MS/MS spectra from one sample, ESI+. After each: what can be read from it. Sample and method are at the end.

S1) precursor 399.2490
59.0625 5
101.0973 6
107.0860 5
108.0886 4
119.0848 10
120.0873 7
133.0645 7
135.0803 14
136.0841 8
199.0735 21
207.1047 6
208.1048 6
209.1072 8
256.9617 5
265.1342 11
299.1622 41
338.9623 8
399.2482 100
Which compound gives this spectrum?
Tentatively Tri(butoxyethyl)phosphate, CCCCOCCOP(=O)(OCCOCCCC)OCCOCCCC (C18H39O7P, [M+H]+). Likely class: Organic phosphoric acids and derivatives. (p = 0.58). It comes off at 1.2 min.
Peak formulas, by exact mass: m/z 399.2482 precursor; m/z 299.1622 C12H28O6P+; m/z 199.0735 C6H16O5P+; m/z 135.0803 C9H11O+; m/z 133.0645 C9H9O+; m/z 119.0848 C9H11+; m/z 107.0860 C8H11+; m/z 101.0973 C6H13O+
Structure candidates for C18H39O7P [M+H]+, most likely first: Tri(butoxyethyl)phosphate, CCCCOCCOP(=O)(OCCOCCCC)OCCOCCCC, p=68%; tris[1-(2-methylpropoxy)ethyl] phosphate, CC(C)COC(C)OP(=O)(OC(C)OCC(C)C)OC(C)OCC(C)C, p=8%; something else, p=24%

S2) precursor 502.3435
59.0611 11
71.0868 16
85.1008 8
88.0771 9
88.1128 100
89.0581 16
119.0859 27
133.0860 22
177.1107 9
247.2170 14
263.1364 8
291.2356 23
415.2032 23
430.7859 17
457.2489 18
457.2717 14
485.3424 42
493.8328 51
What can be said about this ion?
By mass alone: 119.0859 C9H11+, 88.1128 C5H14N+, 85.1008 C6H13+, 71.0868 C5H11+, 59.0611 C2H7N2+. It comes off at 1.1 min.

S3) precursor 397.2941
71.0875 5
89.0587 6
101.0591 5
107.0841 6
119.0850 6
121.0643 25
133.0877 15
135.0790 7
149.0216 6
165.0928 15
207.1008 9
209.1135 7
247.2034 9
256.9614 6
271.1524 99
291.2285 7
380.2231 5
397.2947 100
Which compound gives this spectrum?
Best ion formula, uncertain: C23H41O5+. Another ion of the same compound would help confirm this. (p = 0.85). It comes off at 1.6 min.
Peak formulas, by exact mass: m/z 397.2947 precursor; m/z 271.1524 C14H23O5+; m/z 207.1008 C12H15O3+; m/z 121.0643 C8H9O+; m/z 119.0850 C9H11+; m/z 101.0591 C5H9O2+

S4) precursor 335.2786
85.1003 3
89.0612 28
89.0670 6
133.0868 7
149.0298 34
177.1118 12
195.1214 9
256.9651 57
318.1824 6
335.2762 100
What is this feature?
Best ion formula, uncertain: C18H39O5+. Another ion of the same compound would help confirm this. It comes off at 1.3 min.

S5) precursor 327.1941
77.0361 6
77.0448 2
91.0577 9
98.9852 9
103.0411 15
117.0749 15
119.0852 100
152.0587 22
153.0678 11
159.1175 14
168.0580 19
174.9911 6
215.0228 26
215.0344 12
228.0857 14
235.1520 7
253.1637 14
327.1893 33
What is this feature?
By mass alone: 159.1175 C12H15+, 119.0852 C9H11+. It comes off at 1.2 min.

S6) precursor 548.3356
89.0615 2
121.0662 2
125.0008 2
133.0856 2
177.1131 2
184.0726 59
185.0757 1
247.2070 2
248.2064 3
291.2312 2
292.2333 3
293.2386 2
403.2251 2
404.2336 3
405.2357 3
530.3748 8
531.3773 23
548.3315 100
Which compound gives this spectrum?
Best ion formula, uncertain: C27H51NO8P+. This scan alone may not settle the call. (p = 0.54). It comes off at 1.4 min.
Peak formulas, by exact mass: m/z 548.3315 precursor; m/z 184.0726 C5H15NO4P+

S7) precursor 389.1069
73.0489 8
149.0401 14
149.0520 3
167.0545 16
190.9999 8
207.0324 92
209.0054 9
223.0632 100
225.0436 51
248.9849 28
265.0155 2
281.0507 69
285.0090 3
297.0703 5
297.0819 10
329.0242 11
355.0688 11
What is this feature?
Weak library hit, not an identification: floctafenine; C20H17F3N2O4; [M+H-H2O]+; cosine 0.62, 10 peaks. It comes off at 1.5 min.

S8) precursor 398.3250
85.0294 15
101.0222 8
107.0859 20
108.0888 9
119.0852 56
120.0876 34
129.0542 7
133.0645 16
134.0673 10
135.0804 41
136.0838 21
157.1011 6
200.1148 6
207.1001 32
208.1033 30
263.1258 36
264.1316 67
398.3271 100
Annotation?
Best ion formula, uncertain: C23H44NO4+. It comes off at 1.1 min.

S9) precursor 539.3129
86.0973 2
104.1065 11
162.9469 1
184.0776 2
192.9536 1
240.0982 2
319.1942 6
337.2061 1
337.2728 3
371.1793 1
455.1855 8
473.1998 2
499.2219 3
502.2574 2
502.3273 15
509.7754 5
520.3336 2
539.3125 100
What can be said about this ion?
By mass alone: 104.1065 C5H14NO+, 86.0973 C5H12N+. It comes off at 1.3 min.

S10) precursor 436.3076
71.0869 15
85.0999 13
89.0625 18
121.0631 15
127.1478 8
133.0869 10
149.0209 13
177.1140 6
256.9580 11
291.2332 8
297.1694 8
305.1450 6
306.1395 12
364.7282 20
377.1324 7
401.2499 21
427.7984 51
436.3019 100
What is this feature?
By mass alone: 127.1478 C9H19+, 85.0999 C6H13+. It comes off at 1.2 min.

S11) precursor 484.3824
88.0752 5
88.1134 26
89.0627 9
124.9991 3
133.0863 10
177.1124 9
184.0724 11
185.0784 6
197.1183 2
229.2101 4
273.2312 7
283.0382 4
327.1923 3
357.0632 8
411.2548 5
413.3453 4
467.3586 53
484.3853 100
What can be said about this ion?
Losses from the precursor: NH3 to 467.3586. By mass alone: 88.0752 C4H10NO+. It comes off at 1.2 min.

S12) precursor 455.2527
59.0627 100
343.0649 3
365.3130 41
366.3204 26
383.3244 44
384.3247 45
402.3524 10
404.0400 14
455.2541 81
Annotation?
Composition C26H35N2O5+; not identified further. Another ion of the same compound would help confirm this. Some main peaks are unassigned, so the spectrum may be mixed. It comes off at 1.2 min.

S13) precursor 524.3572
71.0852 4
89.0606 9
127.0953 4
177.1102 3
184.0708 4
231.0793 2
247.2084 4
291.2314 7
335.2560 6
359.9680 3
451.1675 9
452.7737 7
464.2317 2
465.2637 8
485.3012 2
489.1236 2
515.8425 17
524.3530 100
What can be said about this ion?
By mass alone: 89.0606 C4H9O2+, 71.0852 C5H11+. It comes off at 1.1 min.

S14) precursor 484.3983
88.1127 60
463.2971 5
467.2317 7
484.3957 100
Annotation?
Best ion formula, uncertain: C28H54NO5+. This scan alone may not settle the call. (p = 0.78). It comes off at 1.6 min.
Peak formulas, by exact mass: m/z 484.3957 precursor; m/z 88.1127 C5H14N+

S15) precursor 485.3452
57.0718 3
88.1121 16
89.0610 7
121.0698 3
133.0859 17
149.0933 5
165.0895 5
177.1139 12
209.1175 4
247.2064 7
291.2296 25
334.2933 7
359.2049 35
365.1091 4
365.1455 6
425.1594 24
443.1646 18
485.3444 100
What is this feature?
Composition C27H49O7+; not identified further. This scan alone may not settle the call. It comes off at 1.5 min.

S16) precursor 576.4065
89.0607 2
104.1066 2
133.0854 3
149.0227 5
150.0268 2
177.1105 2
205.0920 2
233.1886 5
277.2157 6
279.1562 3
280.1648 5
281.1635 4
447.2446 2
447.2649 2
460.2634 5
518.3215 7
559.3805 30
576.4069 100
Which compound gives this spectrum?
Tentatively Anapoe-X-114, CC(C)(C)CC(C)(C)c1ccc(OCCOCCOCCOCCOCCOCCOCCOCCO)cc1 (C30H54O9, [M+NH4]+). This scan alone may not settle the call. (p = 0.68). It comes off at 1.2 min.
Peak formulas, by exact mass: m/z 576.4069 precursor; m/z 559.3805 C30H55O9+ (loss of NH3); m/z 277.2157 C18H29O2+; m/z 233.1886 C16H25O+; m/z 149.0227 C8H5O3+; m/z 133.0854 C6H13O3+; m/z 89.0607 C4H9O2+
Structure candidates for C30H54O9 [M+NH4]+, most likely first: Anapoe-X-114, CC(C)(C)CC(C)(C)c1ccc(OCCOCCOCCOCCOCCOCCOCCOCCO)cc1, p=68%; CCCCCCCCc1ccc(OCCOCCOCCOCCOCCOCCOCCOCCO)cc1, p=3%; something else, p=29%

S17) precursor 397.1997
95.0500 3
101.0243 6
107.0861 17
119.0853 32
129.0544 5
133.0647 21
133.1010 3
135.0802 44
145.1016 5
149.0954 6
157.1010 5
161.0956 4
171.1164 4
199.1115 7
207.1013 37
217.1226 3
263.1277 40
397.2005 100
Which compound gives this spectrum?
Best ion formula, uncertain: C24H29O5+. (p = 0.58). It comes off at 1.2 min.
Peak formulas, by exact mass: m/z 397.2005 precursor; m/z 263.1277 C15H19O4+; m/z 217.1226 C14H17O2+; m/z 207.1013 C12H15O3+; m/z 199.1115 C14H15O+; m/z 171.1164 C13H15+; m/z 161.0956 C11H13O+; m/z 157.1010 C12H13+; m/z 149.0954 C10H13O+; m/z 145.1016 C11H13+; m/z 135.0802 C9H11O+; m/z 133.1010 C10H13+; m/z 133.0647 C9H9O+; m/z 129.0544 C6H9O3+; m/z 119.0853 C9H11+; m/z 107.0861 C8H11+; m/z 101.0243 C4H5O3+; m/z 95.0500 C6H7O+
Structure candidates for C24H30O6 [M+H-H2O]+, most likely first: Dimethyldibenzylidene sorbitol, Cc1ccc(C2OC3COC(c4ccc(C)c(C)c4)OC3C(C(O)CO)O2)cc1C, p=10%; Cc1cc(C)cc(C2OC3COC(c4cc(C)cc(C)c4)OC3C(C(O)CO)O2)c1, p=3%; something else, p=87%

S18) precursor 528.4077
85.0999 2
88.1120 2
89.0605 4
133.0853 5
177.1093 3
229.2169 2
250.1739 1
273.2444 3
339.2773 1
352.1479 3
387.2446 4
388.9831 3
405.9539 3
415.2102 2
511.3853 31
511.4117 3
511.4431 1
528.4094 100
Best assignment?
Best ion formula, uncertain: C26H58NO9+. This scan alone may not settle the call. (p = 0.71). It comes off at 1.2 min.
Peak formulas, by exact mass: m/z 528.4094 precursor; m/z 511.3853 C26H55O9+ (loss of NH3); m/z 229.2169 C14H29O2+; m/z 133.0853 C6H13O3+; m/z 89.0605 C4H9O2+; m/z 85.0999 C6H13+
Structure candidates for C26H54O9 [M+NH4]+, most likely first: CCCCCCCCCCOCCOCCOCCOCCOCCOCCOCCOCCO, p=24%; something else, p=76%

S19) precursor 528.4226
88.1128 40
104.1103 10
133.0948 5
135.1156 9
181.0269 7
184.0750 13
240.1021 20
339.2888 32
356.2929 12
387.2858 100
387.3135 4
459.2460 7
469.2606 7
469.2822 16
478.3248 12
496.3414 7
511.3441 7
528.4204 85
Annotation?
Best ion formula, uncertain: C30H58NO6+. The call may need more than this one scan. It comes off at 1.6 min.

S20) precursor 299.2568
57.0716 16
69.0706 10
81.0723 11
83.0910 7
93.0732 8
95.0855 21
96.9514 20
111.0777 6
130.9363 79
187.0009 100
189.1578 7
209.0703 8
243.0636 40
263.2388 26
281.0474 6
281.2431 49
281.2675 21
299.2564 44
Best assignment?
C18H35O3+; most likely C18H34O3 as [M+H]+. No structure assigned. Some main peaks are unassigned, so the spectrum may be mixed. It comes off at 1.1 min.

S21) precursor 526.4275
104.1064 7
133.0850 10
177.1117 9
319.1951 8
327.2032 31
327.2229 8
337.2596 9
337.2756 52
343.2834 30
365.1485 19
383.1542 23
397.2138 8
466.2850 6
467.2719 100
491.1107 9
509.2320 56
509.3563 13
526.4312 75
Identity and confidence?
Best ion formula, uncertain: C27H60NO8+. The call may need more than this one scan. It comes off at 1.1 min.

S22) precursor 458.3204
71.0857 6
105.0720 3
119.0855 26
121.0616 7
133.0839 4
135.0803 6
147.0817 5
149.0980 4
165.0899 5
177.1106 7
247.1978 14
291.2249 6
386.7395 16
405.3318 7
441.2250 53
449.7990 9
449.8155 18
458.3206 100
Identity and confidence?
By mass alone: 119.0855 C9H11+, 71.0857 C5H11+. It comes off at 1.2 min.

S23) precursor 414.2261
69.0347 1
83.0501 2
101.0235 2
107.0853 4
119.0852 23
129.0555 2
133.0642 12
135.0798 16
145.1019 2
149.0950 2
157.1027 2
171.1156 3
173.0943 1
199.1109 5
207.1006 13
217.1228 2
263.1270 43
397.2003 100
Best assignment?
C24H32NO5+; most likely C24H28O5 as [M+NH4]+. No structure assigned. (p = 0.87). It comes off at 1.2 min.
Peak formulas, by exact mass: m/z 397.2003 C24H29O5+ (loss of NH3); m/z 263.1270 C15H19O4+; m/z 207.1006 C12H15O3+; m/z 199.1109 C14H15O+; m/z 135.0798 C9H11O+; m/z 133.0642 C9H9O+; m/z 119.0852 C9H11+; m/z 107.0853 C8H11+

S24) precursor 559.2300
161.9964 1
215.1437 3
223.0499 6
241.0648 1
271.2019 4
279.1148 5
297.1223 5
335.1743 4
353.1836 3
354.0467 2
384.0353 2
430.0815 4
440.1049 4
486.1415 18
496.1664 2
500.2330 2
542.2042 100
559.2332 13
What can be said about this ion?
Formula candidates: C34H31N4O4+, score 0.47. Losses from the precursor: NH3 to 542.2042. It comes off at 1.5 min.

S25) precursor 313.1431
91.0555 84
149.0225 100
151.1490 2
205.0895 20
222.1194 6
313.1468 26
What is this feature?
[M+H]+ of C19H20O4; probably Benzyl butyl phthalate, CCCCOC(=O)c1ccccc1C(=O)OCc1ccccc1 or a near isomer. (p = 0.81). It comes off at 1.1 min.
Peak formulas, by exact mass: m/z 313.1468 precursor; m/z 149.0225 C8H5O3+; m/z 91.0555 C7H7+
Structure candidates for C19H20O4 [M+H]+, most likely first: Benzyl butyl phthalate, CCCCOC(=O)c1ccccc1C(=O)OCc1ccccc1, p=45%; something else, p=55%

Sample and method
Run type: pooled QC
Project: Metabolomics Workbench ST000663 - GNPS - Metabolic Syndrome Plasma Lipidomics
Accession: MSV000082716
